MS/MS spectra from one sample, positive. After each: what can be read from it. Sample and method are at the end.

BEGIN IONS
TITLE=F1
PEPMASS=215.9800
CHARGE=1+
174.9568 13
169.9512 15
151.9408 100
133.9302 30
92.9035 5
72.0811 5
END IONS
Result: Likely inorganic or metal-containing ion. (p = 0.80). Eluted at 7.7 min.

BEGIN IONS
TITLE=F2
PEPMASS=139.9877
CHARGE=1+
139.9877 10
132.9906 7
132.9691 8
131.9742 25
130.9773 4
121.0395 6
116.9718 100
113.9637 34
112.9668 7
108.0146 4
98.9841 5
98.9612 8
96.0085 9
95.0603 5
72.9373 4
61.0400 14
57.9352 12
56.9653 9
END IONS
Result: Likely inorganic or metal-containing ion. (p = 0.80). Eluted at 7.7 min.

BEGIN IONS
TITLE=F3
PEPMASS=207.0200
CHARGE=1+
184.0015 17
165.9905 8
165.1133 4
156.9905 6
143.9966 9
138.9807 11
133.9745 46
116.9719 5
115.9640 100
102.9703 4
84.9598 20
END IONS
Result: Likely inorganic or metal-containing ion. (p = 0.80). Eluted at 7.8 min.

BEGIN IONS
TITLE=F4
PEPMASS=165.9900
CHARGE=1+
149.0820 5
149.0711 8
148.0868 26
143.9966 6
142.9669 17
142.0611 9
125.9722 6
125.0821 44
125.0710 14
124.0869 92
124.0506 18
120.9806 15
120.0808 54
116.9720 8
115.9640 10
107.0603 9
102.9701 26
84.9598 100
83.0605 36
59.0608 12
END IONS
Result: No annotation. Eluted at 7.8 min.

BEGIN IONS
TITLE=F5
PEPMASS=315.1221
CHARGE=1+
269.8769 4
251.8654 22
161.9690 5
151.9407 6
149.0597 100 C9H9O2+
105.0336 22 C7H5O+ benzoyl
END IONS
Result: Likely Diethylene glycol dibenzoate, O=C(OCCOCCOC(=O)c1ccccc1)c1ccccc1 (C18H18O5, [M+H]+). This scan alone may not settle the call. (p = 0.72). Eluted at 7.8 min.
Structure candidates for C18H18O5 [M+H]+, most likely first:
  Diethylene glycol dibenzoate, O=C(OCCOCCOC(=O)c1ccccc1)c1ccccc1 (72%)
  other (28%)

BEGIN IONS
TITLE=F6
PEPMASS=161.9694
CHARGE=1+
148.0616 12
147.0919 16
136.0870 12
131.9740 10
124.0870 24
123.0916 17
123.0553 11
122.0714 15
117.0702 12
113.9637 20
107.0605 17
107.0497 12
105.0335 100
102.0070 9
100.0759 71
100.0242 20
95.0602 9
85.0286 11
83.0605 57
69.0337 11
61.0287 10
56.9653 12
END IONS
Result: No annotation. Eluted at 7.8 min.

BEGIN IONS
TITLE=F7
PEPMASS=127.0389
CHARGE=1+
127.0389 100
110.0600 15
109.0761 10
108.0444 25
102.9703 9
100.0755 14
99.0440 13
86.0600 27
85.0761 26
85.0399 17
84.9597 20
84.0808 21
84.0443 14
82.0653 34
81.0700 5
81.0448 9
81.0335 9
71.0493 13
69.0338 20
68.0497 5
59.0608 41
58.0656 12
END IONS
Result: Neutral losses: CO to 99.0440, CH2O2 to 81.0335. Fragments with one fitting formula: 99.0440 C5H7O2+, 85.0399 C3H5N2O+, 81.0448 C4H5N2+, 81.0335 C5H5O+, 71.0493 C4H7O+, 69.0338 C4H5O+. Eluted at 7.8 min.

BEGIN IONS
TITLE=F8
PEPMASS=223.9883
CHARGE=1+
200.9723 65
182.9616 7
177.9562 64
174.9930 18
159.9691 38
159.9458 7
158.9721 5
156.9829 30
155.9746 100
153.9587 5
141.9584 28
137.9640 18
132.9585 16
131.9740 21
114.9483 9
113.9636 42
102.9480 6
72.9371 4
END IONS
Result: Likely inorganic or metal-containing ion. (p = 0.80). Eluted at 7.8 min.

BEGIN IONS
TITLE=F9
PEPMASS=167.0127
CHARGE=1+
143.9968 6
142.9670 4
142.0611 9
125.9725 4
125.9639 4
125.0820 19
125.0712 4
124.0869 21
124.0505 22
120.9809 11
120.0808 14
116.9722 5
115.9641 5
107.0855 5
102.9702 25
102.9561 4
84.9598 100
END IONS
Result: Likely inorganic or metal-containing ion. This scan alone may not settle the call. (p = 0.78). Eluted at 7.8 min.

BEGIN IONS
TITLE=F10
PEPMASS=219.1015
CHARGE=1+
219.1017 100 C13H15O3+ (precursor)
191.1066 38 C12H15O2+
173.9425 6
173.0959 76 C12H13O+
172.9798 3
171.9478 5
163.0754 80 C10H11O2+
155.9723 5
155.9333 51
155.0854 29 C12H11+
153.9369 64
145.1012 47 C11H13+
137.9229 13
135.9265 22
130.0499 5
117.0698 7 C9H9+
116.9970 4
107.0489 4 C7H7O+
88.0396 5
77.9992 3
57.0704 3 C4H9+
END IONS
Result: Tentative composition C13H15O3+. This spectrum alone may not be enough to confirm it. (p = 0.84). Eluted at 7.8 min.
Structure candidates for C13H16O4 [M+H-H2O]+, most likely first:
  Ibuprofen carboxy acid, CC(Cc1ccc(C(C)C(=O)O)cc1)C(=O)O (30%)
  other (70%)

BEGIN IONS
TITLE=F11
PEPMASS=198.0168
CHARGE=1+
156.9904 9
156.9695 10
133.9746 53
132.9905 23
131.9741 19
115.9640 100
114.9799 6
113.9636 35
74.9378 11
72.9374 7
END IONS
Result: Likely inorganic or metal-containing ion. (p = 0.80). Eluted at 7.9 min.

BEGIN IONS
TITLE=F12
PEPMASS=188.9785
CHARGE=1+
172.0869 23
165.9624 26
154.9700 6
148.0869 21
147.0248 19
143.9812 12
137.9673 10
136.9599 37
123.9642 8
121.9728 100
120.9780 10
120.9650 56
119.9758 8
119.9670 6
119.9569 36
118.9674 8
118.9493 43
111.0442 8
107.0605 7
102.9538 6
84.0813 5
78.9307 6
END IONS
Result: Likely inorganic or metal-containing ion. (p = 0.80). Eluted at 7.9 min.

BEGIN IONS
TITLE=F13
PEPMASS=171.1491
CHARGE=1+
171.1493 100 C9H19N2O+ (precursor)
154.0860 8
148.9436 6
147.9448 4
130.0499 40
126.0914 6 C7H12NO+
125.0709 3
111.0440 10
108.0422 6
100.0759 43 C5H10NO+
97.0647 4 C6H9O+
95.0128 11
89.0709 75 C3H9N2O+
88.9526 4
84.0444 39 C4H6NO+
83.0856 15 C6H11+
72.0446 56 C3H6NO+
69.0702 4 C5H9+
55.0546 5 C4H7+
END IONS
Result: [M+H]+ of C9H18N2O; a weak lead is 3-Cyclohexyl-1,1-dimethylurea, CN(C)C(=O)NC1CCCCC1 or something close to it. (p = 0.56). Eluted at 7.9 min.
Structure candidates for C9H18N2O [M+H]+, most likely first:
  3-Cyclohexyl-1,1-dimethylurea, CN(C)C(=O)NC1CCCCC1 (44%)
  other (56%)

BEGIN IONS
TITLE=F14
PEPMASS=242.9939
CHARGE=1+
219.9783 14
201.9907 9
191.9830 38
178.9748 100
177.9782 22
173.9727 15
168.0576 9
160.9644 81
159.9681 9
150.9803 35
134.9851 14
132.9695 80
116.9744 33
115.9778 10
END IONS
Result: Likely inorganic or metal-containing ion. (p = 0.80). Eluted at 7.9 min.

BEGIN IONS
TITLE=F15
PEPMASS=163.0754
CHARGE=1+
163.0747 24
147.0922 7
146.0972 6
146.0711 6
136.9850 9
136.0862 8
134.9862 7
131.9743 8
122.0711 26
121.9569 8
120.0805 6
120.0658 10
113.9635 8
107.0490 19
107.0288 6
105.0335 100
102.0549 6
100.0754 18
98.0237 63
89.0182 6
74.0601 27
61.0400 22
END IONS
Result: Tentative composition C10H11O2+. Eluted at 7.9 min.

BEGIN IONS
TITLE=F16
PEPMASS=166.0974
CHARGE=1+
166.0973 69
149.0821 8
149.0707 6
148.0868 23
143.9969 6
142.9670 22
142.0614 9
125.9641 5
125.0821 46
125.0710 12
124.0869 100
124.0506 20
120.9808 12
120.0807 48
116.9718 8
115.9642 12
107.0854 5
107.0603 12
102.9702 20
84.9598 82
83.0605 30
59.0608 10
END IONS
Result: Ion C8H12N3O+, likely [M+H]+ of C8H11N3O; structure open. Eluted at 7.9 min.

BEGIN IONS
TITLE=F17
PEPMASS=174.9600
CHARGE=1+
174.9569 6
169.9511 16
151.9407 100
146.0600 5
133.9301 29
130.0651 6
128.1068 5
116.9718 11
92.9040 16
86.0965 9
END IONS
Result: Likely inorganic or metal-containing ion. This scan alone may not settle the call. (p = 0.78). Eluted at 8.0 min.

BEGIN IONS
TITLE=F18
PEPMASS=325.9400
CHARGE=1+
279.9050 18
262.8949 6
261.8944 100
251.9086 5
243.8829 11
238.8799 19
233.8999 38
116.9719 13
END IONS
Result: Likely inorganic or metal-containing ion. (p = 0.80). Eluted at 8.0 min.

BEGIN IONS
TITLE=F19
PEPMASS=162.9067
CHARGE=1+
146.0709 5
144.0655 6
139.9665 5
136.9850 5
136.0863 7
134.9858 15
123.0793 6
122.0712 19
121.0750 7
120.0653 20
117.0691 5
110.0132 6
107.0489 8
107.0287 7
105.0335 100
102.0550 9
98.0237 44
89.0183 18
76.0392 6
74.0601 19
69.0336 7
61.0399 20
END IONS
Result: Unassigned. Eluted at 8.0 min.

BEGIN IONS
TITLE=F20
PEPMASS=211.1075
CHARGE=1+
211.1077 100 C10H15N2O3+ (precursor)
164.0819 1
137.9676 1
119.9571 3
114.0550 5 C5H8NO2+
98.0600 7 C5H8NO+
86.0601 17 C4H8NO+
70.0654 18 C4H8N+
END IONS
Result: [M+H]+ of C10H14N2O3; a weak lead is Cyclic-Pro-hyp, O=C1C2CC(O)CN2C(=O)C2CCCN12 or something close to it. Class: Carboxylic acids and derivatives. (p = 0.60). Eluted at 8.0 min.
Structure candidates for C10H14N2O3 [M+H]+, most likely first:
  Cyclic-Pro-hyp, O=C1C2CC(O)CN2C(=O)C2CCCN12 (60%)
  other (40%)

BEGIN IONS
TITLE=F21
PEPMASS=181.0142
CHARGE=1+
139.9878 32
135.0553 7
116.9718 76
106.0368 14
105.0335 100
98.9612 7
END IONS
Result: Likely inorganic or metal-containing ion. (p = 0.80). Eluted at 8.0 min.

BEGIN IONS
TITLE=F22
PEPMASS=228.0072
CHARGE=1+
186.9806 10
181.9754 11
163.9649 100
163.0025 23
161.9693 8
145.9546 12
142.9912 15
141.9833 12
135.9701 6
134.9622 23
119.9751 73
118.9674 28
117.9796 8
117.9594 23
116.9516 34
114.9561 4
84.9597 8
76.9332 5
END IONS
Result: Likely inorganic or metal-containing ion. (p = 0.80). Eluted at 8.0 min.

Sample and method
Source: Homo sapiens
Acquired on: Q Exactive
Preparation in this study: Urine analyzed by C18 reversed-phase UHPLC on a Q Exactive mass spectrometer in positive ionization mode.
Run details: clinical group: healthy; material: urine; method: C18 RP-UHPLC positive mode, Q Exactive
Study: SEED Grants - - Urine
